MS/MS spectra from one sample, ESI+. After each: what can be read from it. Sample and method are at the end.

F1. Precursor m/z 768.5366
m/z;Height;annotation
376.2595;999;C21H34N3O3+
377.2630;224;
393.2862;379;C21H37N4O3+
394.2876;94;
395.2339;45;C24H31N2O3+
398.2416;415;
Best ion formula, uncertain: C42H70N7O6+. This ion alone may not settle the call. RT 9.0 min.

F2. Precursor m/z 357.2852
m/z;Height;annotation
70.0645;221;C4H8N+
81.0689;49;C6H9+
95.0854;95;C7H11+
107.0852;56;C8H11+
112.0867;110;C5H10N3+
115.0869;85;C5H11N2O+
116.0707;253;C5H10NO2+
119.0857;62;C9H11+
130.0966;76;C5H12N3O+
145.1013;64;C11H13+
158.0922;274;C6H12N3O2+
159.1164;67;C12H15+
175.1195;166;C6H15N4O2+
355.2622;248;
357.2851;999;precursor
[M+H]+ of C18H36N4O3; probably Arg-C12:0, CCCCCCCCCCCC(=O)NC(CCCNC(=N)N)C(=O)O or a near isomer. Likely class: Carboxylic acids and derivatives. RT 8.5 min.
Ranked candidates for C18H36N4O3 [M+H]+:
  Arg-C12:0, CCCCCCCCCCCC(=O)NC(CCCNC(=N)N)C(=O)O 0.18
  none of these 0.82

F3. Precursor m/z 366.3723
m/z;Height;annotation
69.0697;67;C5H9+
71.0850;53;C5H11+
81.0694;94;C6H9+
83.0851;190;C6H11+
85.1010;48;C6H13+
93.0693;72;C7H9+
95.0847;131;C7H11+
97.0640;72;C6H9O+
97.1009;199;C7H13+
100.0754;97;C5H10NO+
107.0846;66;C8H11+
109.1011;109;C8H13+
111.0807;52;C7H11O+
111.1159;48;C8H15+
114.0911;80;C6H12NO+
121.1011;61;C9H13+
125.0962;42;C8H13O+
128.1068;57;C7H14NO+
135.1180;62;
331.3370;80;C24H43+ loss of H2O + NH3
349.3456;199;C24H45O+ loss of NH3
366.3727;999;precursor
Ion C24H48NO+, likely [M+H]+ of C24H47NO; structure open. RT 18.6 min.

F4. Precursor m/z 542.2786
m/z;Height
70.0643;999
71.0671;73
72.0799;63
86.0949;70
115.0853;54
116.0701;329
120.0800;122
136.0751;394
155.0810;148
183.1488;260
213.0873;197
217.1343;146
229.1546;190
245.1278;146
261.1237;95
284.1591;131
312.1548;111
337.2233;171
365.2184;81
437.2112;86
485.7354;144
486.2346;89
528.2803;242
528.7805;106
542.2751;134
Fragments with one fitting formula: 116.0701 C5H10NO2+. RT 7.4 min.

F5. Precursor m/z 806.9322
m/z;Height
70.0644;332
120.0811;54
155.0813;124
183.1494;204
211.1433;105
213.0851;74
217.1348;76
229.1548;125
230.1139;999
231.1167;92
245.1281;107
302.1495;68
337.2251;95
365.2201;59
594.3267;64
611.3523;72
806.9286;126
Fragments with one fitting formula: 155.0813 C7H11N2O2+, 70.0644 C4H8N+. RT 7.1 min.

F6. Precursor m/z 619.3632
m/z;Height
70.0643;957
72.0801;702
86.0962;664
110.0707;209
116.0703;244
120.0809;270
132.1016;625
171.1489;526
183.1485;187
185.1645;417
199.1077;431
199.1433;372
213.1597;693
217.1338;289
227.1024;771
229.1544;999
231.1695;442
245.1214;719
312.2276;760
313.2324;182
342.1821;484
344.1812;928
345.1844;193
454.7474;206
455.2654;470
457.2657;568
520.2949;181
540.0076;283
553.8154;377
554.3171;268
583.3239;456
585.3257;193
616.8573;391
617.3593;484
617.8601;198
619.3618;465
Fragments with one fitting formula: 171.1489 C9H19N2O+, 132.1016 C6H14NO2+, 116.0703 C5H10NO2+, 110.0707 C5H8N3+, 86.0962 C5H12N+, 72.0801 C4H10N+. RT 6.7 min.

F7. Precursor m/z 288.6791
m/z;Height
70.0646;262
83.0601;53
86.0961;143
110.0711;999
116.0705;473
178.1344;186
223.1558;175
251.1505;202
Fragments with one fitting formula: 86.0961 C5H12N+, 83.0601 C4H7N2+, 70.0646 C4H8N+. RT 22.4 min.

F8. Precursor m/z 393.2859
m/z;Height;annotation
209.1286;76;C11H17N2O2+
275.1747;52;C16H23N2O2+
292.2026;113;C16H26N3O2+
293.1895;74;
302.1869;198;C19H26O3+•
376.2597;999;C21H34N3O3+ loss of NH3
377.2616;188;
Tentatively CC(C)(C)C(=O)Nc1cc(NC(=O)C(C)(C)C)cc(NC(=O)C(C)(C)C)c1 or a related isomer (C21H33N3O3, [M+NH4]+). RT 21.9 min.
Ranked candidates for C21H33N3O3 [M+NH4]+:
  CC(C)(C)C(=O)Nc1cc(NC(=O)C(C)(C)C)cc(NC(=O)C(C)(C)C)c1 0.39
  N-[3,5-bis(2-methylbutanoylamino)phenyl]-2-methylbutanamide, CCC(C)C(=O)Nc1cc(NC(=O)C(C)CC)cc(NC(=O)C(C)CC)c1 0.05
  none of these 0.56

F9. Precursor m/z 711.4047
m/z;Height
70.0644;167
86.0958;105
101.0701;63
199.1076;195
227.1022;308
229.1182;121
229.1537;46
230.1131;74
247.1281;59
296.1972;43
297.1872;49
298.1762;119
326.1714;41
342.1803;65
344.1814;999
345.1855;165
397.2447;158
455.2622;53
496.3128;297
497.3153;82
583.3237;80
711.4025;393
Fragments with one fitting formula: 86.0958 C5H12N+, 70.0644 C4H8N+. RT 6.7 min.

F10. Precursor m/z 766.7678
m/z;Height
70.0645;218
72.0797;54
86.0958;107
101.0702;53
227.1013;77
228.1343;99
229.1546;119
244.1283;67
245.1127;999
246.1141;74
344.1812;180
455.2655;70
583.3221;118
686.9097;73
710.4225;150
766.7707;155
Fragments with one fitting formula: 101.0702 C4H9N2O+, 86.0958 C5H12N+, 70.0645 C4H8N+. RT 7.6 min.

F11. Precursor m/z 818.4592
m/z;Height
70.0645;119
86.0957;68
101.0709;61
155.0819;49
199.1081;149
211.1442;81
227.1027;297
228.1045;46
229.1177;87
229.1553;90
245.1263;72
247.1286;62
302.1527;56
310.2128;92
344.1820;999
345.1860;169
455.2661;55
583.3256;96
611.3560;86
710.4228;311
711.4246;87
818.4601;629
Fragments with one fitting formula: 101.0709 C4H9N2O+, 86.0957 C5H12N+, 70.0645 C4H8N+. RT 7.9 min.

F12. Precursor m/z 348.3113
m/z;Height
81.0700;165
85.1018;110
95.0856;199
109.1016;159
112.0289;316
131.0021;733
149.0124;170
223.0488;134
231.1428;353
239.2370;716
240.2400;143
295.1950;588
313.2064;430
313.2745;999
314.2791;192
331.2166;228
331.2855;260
Probably MG 16:0, C19H38O4, as [M+NH4]+. Much of the strong signal is not assigned to this ion. RT 14.1 min.

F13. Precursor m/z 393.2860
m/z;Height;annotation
209.1289;87;C11H17N2O2+
218.1298;49;
292.2024;207;C16H26N3O2+
293.1869;125;C16H25N2O3+
302.1863;228;C19H26O3+•
376.2599;999;C21H34N3O3+ loss of NH3
377.2630;215;
Tentatively CC(C)(C)C(=O)Nc1cc(NC(=O)C(C)(C)C)cc(NC(=O)C(C)(C)C)c1 or a related isomer (C21H33N3O3, [M+NH4]+). Likely class: Benzene and substituted derivatives. RT 20.2 min.
Ranked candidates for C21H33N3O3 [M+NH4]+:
  CC(C)(C)C(=O)Nc1cc(NC(=O)C(C)(C)C)cc(NC(=O)C(C)(C)C)c1 0.39
  N-[3,5-bis(2-methylbutanoylamino)phenyl]-2-methylbutanamide, CCC(C)C(=O)Nc1cc(NC(=O)C(C)CC)cc(NC(=O)C(C)CC)c1 0.05
  none of these 0.56

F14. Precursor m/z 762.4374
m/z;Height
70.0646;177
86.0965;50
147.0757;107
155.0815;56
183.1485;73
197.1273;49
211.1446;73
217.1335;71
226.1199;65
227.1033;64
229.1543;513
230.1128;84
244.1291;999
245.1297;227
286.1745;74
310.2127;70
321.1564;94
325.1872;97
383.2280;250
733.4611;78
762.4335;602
Fragments with one fitting formula: 155.0815 C7H11N2O2+, 147.0757 C5H11N2O3+, 86.0965 C5H12N+, 70.0646 C4H8N+. RT 7.0 min.

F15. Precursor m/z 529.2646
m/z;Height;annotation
70.0644;251;C4H8N+
86.0954;48;C5H12N+
110.0706;100;C5H8N3+
116.0699;195;C5H10NO2+
120.0802;72;
127.0867;52;C6H11N2O+
130.0647;130;C9H8N+
155.0813;43;C7H11N2O2+
171.1481;46;C9H19N2O+
227.1175;999;C14H15N2O+
228.1208;149;
229.1541;340;C11H21N2O3+
255.1124;870;C15H15N2O2+
256.1160;116;
283.1075;532;C16H15N2O3+
284.1108;80;
380.1595;221;C21H22N3O4+
381.1642;49;
Best ion formula, uncertain: C27H37N4O7+. This ion alone may not settle the call. RT 6.6 min.

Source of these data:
Source: Burkholderia
Instrument: impact
Medium: LB
Extract: solid-phase extraction
Time: 48 h
Project: Burkholderia trimethoprim LB
Keywords: Burkholderia, Trimethoprim
